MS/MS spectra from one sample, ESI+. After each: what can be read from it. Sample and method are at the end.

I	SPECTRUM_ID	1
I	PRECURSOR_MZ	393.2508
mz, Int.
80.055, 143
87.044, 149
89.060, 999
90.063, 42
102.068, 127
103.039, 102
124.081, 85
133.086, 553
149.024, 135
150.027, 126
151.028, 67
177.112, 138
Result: Fragments with one fitting formula: 133.086 C6H13O3+, 103.039 C4H7O3+, 89.060 C4H9O2+, 87.044 C4H7O2+. Possible markers: 133.086 (polyethylene glycol unit), 89.060 (polyethylene glycol unit). Elutes at 4.9 min.

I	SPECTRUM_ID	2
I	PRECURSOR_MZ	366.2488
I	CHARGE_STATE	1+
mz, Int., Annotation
89.060, 486, C4H9O2+
93.070, 85, C7H9+
95.086, 142, C7H11+
97.065, 357, C6H9O+
99.044, 284, C5H7O2+
101.060, 229, C5H9O2+
111.080, 207, C7H11O+
113.060, 327, C6H9O2+
123.080, 153, 
125.060, 170, C7H9O2+
131.070, 108, C6H11O3+
299.122, 113, 
315.698, 78, 
343.113, 999, 
Result: Ion C17H36NO7+, likely [M+NH4]+ of C17H32O7; structure open. Confidence 0.94. Elutes at 5.4 min.

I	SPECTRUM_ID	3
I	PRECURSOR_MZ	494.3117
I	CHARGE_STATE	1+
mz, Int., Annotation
97.065, 124, C6H9O+
101.060, 65, C5H9O2+
104.887, 57, 
133.086, 86, 
135.080, 420, C9H11O+
138.168, 59, 
174.090, 62, 
179.107, 534, C11H15O2+
223.133, 999, C13H19O3+
228.775, 67, 
244.205, 67, 
267.159, 236, C15H23O4+
439.330, 77, 
494.316, 318, C27H44NO7+ precursor
Result: Ion C27H44NO7+, likely [M+NH4]+ of C27H40O7; structure open. Confidence 0.72. Elutes at 8.2 min.

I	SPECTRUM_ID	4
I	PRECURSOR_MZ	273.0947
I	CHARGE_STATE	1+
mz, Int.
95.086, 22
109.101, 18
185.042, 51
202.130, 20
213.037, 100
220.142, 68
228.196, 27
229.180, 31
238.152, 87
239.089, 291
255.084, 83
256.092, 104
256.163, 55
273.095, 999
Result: Losses from the precursor: H2O to 255.084. Tentative formulas, best first: C10H18NaO7+ (63% of fragment height); C16H17O2S+ (63% of fragment height). The first would be C10H18O7 as [M+Na]+. If C10H18NaO7+: assigned ions: 255.084 C10H16NaO6+, 213.037 C7H10NaO6+, 185.042 C6H10NaO5+, 109.101 C8H13+, 95.086 C7H11+. Elutes at 7.6 min.

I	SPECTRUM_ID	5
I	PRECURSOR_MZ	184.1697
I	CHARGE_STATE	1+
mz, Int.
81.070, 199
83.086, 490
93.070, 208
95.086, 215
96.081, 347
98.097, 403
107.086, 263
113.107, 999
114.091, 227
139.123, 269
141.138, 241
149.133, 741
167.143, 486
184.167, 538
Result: Losses from the precursor: NH3 to 167.143, H2O + NH3 to 149.133. Fragments with one fitting formula: 167.143 C11H19O+, 141.138 C8H17N2+, 139.123 C8H15N2+, 114.091 C6H12NO+, 113.107 C6H13N2+, 98.097 C6H12N+, 96.081 C6H10N+, 95.086 C7H11+, 83.086 C6H11+, 81.070 C6H9+. Elutes at 5.8 min.

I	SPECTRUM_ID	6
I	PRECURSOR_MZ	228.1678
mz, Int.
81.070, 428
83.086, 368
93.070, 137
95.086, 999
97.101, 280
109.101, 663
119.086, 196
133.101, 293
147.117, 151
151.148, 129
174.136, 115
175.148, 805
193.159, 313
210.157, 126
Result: Ion C13H23O3+, likely [M+H]+ of C13H22O3; structure open. What was isolated is the M+1 isotope of that ion. Confidence 0.79. Elutes at 8.1 min.

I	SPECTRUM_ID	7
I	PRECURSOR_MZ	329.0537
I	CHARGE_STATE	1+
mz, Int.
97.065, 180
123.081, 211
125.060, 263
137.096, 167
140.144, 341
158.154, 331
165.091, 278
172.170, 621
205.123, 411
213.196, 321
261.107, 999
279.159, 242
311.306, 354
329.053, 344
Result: Fragments with one fitting formula: 137.096 C9H13O+, 125.060 C7H9O2+, 97.065 C6H9O+. Elutes at 7.9 min.

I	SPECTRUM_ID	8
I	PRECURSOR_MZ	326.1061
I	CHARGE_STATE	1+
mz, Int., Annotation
87.044, 33, C4H7O2+
89.060, 32, C4H9O2+
101.060, 49, C5H9O2+
102.055, 425, C4H8NO2+
102.092, 100, C5H12NO+
117.055, 85, C5H9O3+
133.086, 40, C6H13O3+ (C9H7NO2S lost)
135.080, 35, C9H11O+ (C6H9NO4S lost)
146.073, 96, C10H10O+•
197.064, 113, C10H13O2S+ (C5H7NO3 lost)
263.128, 22, C15H19O4+ (HNOS lost)
291.124, 27, 
309.134, 25, 
326.106, 999, C15H20NO5S+ precursor
Result: Best ion formula, uncertain: C15H20NO5S+. Confidence 0.61. Elutes at 5.0 min.

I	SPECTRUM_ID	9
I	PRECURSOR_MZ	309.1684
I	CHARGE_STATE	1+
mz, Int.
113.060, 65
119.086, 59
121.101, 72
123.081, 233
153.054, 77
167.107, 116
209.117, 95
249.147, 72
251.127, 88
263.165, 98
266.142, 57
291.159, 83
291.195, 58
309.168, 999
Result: Losses from the precursor: H2O to 291.159, C2H4O2 to 249.147. Fragments with one fitting formula: 153.054 C8H9O3+, 119.086 C9H11+, 113.060 C6H9O2+. Elutes at 8.0 min.

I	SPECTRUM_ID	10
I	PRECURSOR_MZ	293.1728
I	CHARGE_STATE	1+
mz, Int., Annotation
81.070, 96, C6H9+
83.085, 74, C6H11+
95.086, 190, C7H11+ (C8H15NaO4 lost)
96.089, 99, 
107.085, 80, C8H11+ (C7H15NaO4 lost)
111.081, 96, C7H11O+ (C8H15NaO3 lost)
123.080, 270, 
149.096, 74, C10H13O+ (C5H13NaO3 lost)
152.152, 113, 
215.141, 75, C13H20NaO+ (C2H6O3 lost)
233.114, 126, 
237.074, 134, 
275.163, 88, 
293.173, 999, C15H26NaO4+ precursor
Result: Best ion formula, uncertain: C15H26NaO4+. Confidence 0.57. Elutes at 8.0 min.

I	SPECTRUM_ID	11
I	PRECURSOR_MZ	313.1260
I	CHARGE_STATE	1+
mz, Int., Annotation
91.054, 22, C7H7+
97.065, 24, C6H9O+
109.065, 18, C7H9O+
109.101, 17, C8H13+
121.101, 19, 
123.080, 52, 
127.037, 27, C4H8NaO3+ (C9H14O4 lost)
179.107, 18, C11H15O2+ (C2H7NaO5 lost)
195.062, 44, C8H12NaO4+ (C5H10O3 lost)
209.079, 160, C9H14NaO4+ (C4H8O3 lost)
213.074, 189, C8H14NaO5+ (C5H8O2 lost)
227.089, 175, C9H16NaO5+ (C4H6O2 lost)
255.059, 18, 
313.126, 999, C13H22NaO7+ precursor
Result: Ion C13H22NaO7+, likely [M+Na]+ of C13H22O7; structure open. Confidence 0.72. Elutes at 5.7 min.
Structure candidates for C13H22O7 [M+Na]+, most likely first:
COC(=O)CC(C)OC(=O)CC(C)OC(=O)CC(C)O, p=18%
not listed, p=82%

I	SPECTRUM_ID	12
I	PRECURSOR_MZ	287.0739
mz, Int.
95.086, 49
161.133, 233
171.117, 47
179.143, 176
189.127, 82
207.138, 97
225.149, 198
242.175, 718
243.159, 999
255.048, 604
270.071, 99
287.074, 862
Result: Losses from the precursor: CH4O to 255.048. Elutes at 6.3 min.

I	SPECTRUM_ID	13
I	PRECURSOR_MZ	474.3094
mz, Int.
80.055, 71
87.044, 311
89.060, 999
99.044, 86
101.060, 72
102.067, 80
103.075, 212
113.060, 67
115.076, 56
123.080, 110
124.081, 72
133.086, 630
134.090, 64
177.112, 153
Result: Fragments with one fitting formula: 133.086 C6H13O3+, 115.076 C6H11O2+, 113.060 C6H9O2+, 103.075 C5H11O2+, 101.060 C5H9O2+, 99.044 C5H7O2+, 89.060 C4H9O2+, 87.044 C4H7O2+. Possible markers: 133.086 (polyethylene glycol unit), 89.060 (polyethylene glycol unit). Elutes at 5.7 min.

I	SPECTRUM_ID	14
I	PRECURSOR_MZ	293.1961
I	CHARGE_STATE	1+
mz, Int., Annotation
101.060, 999, C5H9O2+ (C9H20O4 lost)
123.081, 94, 
275.164, 44, 
Result: Ion C14H29O6+, likely [M+H]+ of C14H28O6; structure open. Confidence 0.83. Elutes at 6.2 min.

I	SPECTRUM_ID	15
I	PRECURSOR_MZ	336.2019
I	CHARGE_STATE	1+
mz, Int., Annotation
78.918, 63, 
80.948, 83, 
83.049, 114, C5H7O+
85.028, 50, C4H5O2+
87.044, 127, C4H7O2+
97.065, 95, C6H9O+
99.044, 64, C5H7O2+
101.060, 190, C5H9O2+
113.060, 999, C6H9O2+
115.075, 48, C6H11O2+
123.081, 84, 
131.086, 50, C10H11+
187.096, 80, C9H15O4+ (C6H15NO3 lost)
315.683, 66, 
Result: Best ion formula, uncertain: C15H30NO7+. Confidence 0.68. Elutes at 5.7 min.

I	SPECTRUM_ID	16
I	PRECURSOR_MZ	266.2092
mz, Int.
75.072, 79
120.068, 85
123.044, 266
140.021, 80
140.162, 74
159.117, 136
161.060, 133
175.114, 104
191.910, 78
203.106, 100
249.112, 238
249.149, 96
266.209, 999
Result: Best ion formula, uncertain: C14H29NNaO2+. This ion alone may not settle the call. Elutes at 8.2 min.

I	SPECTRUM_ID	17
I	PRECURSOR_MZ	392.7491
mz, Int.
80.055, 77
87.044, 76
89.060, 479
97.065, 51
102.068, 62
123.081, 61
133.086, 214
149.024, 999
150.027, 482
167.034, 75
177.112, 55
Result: Fragments with one fitting formula: 133.086 C6H13O3+, 97.065 C6H9O+, 89.060 C4H9O2+, 87.044 C4H7O2+. Possible markers: 133.086 (polyethylene glycol unit), 89.060 (polyethylene glycol unit). Elutes at 4.9 min.

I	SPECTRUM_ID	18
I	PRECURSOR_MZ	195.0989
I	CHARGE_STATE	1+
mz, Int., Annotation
89.060, 890, C4H9O2+ (C5H7NaO lost)
93.070, 255, C7H9+ (C2H7NaO3 lost)
99.044, 184, C5H7O2+ (C4H9NaO lost)
107.086, 342, C8H11+ (CH5NaO3 lost)
109.065, 206, C7H9O+ (C2H7NaO2 lost)
109.959, 267, 
111.080, 218, C7H11O+ (C2H5NaO2 lost)
133.086, 248, C6H13O3+ (C3H3Na lost)
135.080, 461, C9H11O+ (H5NaO2 lost)
135.117, 206, 
149.096, 373, 
177.091, 282, 
177.127, 186, 
195.100, 999, C9H16NaO3+ precursor
Result: Best ion formula, uncertain: C9H16NaO3+. This spectrum alone may not be enough to confirm it. Confidence 0.73. Elutes at 5.2 min.

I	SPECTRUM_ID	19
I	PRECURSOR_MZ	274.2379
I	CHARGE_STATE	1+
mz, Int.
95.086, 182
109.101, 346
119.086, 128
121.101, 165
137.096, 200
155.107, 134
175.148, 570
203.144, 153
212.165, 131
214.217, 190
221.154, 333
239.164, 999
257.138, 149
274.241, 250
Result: Losses from the precursor: C2H4O2 to 214.217. Elutes at 6.9 min.

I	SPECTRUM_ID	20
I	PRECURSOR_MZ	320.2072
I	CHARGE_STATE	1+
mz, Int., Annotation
89.060, 338, C4H9O2+
93.070, 173, C7H9+
95.049, 143, C6H7O+
97.065, 486, C6H9O+
99.044, 655, C5H7O2+
99.081, 220, C6H11O+
101.060, 999, C5H9O2+
109.101, 134, C8H13+
111.081, 454, C7H11O+
113.060, 436, C6H9O2+
123.081, 256, 
137.096, 178, C9H13O+ (C6H17NO5 lost)
179.107, 611, 
213.113, 147, 
Result: Best ion formula, uncertain: C15H30NO6+. Confidence 0.75. Elutes at 6.0 min.

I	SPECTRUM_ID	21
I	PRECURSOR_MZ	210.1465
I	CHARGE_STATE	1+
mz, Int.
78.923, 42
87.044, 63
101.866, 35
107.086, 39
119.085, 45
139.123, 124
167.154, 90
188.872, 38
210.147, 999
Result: The ion is C10H21NNaO2+. This ion alone may not settle the call. Elutes at 5.0 min.

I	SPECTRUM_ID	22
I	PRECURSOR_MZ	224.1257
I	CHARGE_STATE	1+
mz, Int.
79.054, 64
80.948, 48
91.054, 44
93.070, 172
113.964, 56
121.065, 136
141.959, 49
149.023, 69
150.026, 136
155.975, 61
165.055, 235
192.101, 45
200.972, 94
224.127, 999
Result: The ion is C10H19NNaO3+. This ion alone may not settle the call. Elutes at 5.5 min.

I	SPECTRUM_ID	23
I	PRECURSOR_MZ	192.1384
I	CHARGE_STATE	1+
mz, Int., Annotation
91.054, 118, C7H7+ (C5H11NO lost)
100.024, 26, 
100.076, 23, C5H10NO+ (C7H8 lost)
119.049, 64, C8H7O+ (C4H11N lost)
128.019, 178, 
133.065, 49, C9H9O+ (C3H9N lost)
192.138, 999, C12H18NO+ precursor
Result: The ion is C12H18NO+. Confidence 1.00. Elutes at 7.3 min.

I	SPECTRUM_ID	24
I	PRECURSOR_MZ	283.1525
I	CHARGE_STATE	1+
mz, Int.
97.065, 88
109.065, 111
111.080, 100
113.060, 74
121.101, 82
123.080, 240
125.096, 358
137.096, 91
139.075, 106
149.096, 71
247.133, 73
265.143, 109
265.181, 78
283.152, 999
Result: Losses from the precursor: H2O to 265.143, 2 H2O to 247.133. Fragments with one fitting formula: 149.096 C10H13O+, 137.096 C9H13O+, 125.096 C8H13O+, 113.060 C6H9O2+, 111.080 C7H11O+, 109.065 C7H9O+, 97.065 C6H9O+. Elutes at 6.5 min.

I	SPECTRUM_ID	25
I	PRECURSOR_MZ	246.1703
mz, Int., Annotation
81.070, 58, C6H9+ (C6H15NO4 lost)
88.076, 77, 
105.070, 49, C8H9+ (C4H15NO4 lost)
106.086, 66, 
123.117, 56, C9H15+ (C3H9NO4 lost)
147.117, 403, C11H15+ (CH9NO4 lost)
157.101, 47, C12H13+ (H11NO4 lost)
165.128, 228, C11H17O+ (CH7NO3 lost)
175.112, 86, C12H15O+ (H9NO3 lost)
193.122, 250, C12H17O2+ (2 H2O + NH3 lost)
211.133, 272, C12H19O3+ (H2O + NH3 lost)
228.233, 82, 
229.144, 999, C12H21O4+ (NH3 lost)
Result: Probably FA 12:2;O2, C12H20O4, as [M+NH4]+. Confidence 0.71. Elutes at 6.8 min.

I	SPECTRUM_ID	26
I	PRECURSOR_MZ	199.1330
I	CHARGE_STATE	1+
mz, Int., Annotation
79.054, 267, C6H7+ (C5H12O3 lost)
85.065, 380, C5H9O+ (C6H10O2 lost)
93.070, 279, C7H9+ (C4H10O3 lost)
95.086, 212, C7H11+ (C4H8O3 lost)
107.086, 331, C8H11+ (C3H8O3 lost)
121.101, 721, 
123.080, 181, 
135.117, 384, C10H15+ (CH2O2 + H2O lost)
139.112, 205, C9H15O+ (C2H4O2 lost)
141.139, 655, 
149.096, 215, C10H13O+ (CH6O2 lost)
153.127, 241, C10H17O+ (CH2O2 lost)
170.178, 999, 
181.122, 504, C11H17O2+ (H2O lost)
Result: Ion C11H19O3+, likely [M+H]+ of C11H18O3; structure open. Confidence 0.91. Elutes at 7.0 min.

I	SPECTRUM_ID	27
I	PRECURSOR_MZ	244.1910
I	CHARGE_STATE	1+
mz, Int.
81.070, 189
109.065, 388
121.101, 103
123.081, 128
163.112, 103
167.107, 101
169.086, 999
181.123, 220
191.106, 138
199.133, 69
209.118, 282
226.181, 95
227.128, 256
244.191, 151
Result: The ion is C13H26NO3+. Much of the strong signal is not assigned to this ion. Elutes at 6.0 min.

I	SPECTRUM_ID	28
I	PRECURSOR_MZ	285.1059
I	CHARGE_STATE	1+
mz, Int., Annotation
80.948, 71, 
97.065, 69, C6H9O+ (C10H8N2S lost)
123.080, 59, 
135.080, 90, C9H11O+ (C7H6N2S lost)
161.097, 88, C11H13O+ (C5H4N2S lost)
183.092, 72, C12H11N2+ (C4H6OS lost)
209.117, 192, 
227.118, 86, C14H15N2O+ (C2H2S lost)
242.051, 386, C13H10N2OS+•
242.141, 927, 
243.059, 999, C13H11N2OS+ (C3H6 lost)
249.148, 60, 
267.159, 70, 
285.106, 277, C16H17N2OS+ precursor
Result: Best ion formula, uncertain: C16H17N2OS+. Confidence 0.57. Elutes at 6.0 min.

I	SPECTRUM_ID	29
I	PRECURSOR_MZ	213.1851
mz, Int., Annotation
79.055, 202, C6H7+ (C7H18O2 lost)
81.070, 263, C6H9+ (C7H16O2 lost)
88.076, 271, 
93.070, 239, C7H9+ (C6H16O2 lost)
95.086, 254, C7H11+ (C6H14O2 lost)
107.086, 437, C8H11+ (C5H14O2 lost)
121.101, 290, 
135.081, 177, 
135.117, 345, C10H15+ (C3H10O2 lost)
149.133, 326, C11H17+ (C2H8O2 lost)
159.117, 238, 
177.128, 999, 
177.164, 243, C13H21+ (2 H2O lost)
195.138, 611, 
Result: Ion C13H25O2+, likely [M+H]+ of C13H24O2; structure open. Confidence 0.93. Elutes at 7.4 min.

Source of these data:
Source given for the study: Ocean Environmental Samples
Instrument: Q Exactive
Method: Q Exactive LC-MS
Study: 220420 PlumesBlooms EnvMetabOrbi
Keywords: Ocean
